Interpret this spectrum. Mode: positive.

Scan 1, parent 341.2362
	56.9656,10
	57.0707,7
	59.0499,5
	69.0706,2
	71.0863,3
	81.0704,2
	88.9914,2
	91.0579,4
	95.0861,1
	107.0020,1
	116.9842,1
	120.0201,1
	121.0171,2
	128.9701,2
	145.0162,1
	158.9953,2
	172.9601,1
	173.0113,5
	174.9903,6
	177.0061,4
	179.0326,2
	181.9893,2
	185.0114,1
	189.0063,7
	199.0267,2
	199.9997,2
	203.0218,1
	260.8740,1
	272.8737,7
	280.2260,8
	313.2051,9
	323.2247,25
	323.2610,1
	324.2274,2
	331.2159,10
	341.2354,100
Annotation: Neutral losses: C2H4 to 313.2051. Low-mass fragments fit 95.0861 C7H11+, 81.0704 C6H9+. Elutes at 39.3 min.

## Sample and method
Species: Bathymodiolus brooksi
Mass spectrometer: Q Exactive
Preparation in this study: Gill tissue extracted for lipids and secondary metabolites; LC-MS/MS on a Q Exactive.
Material: gill tissue
Project: Bathymodiolus comp
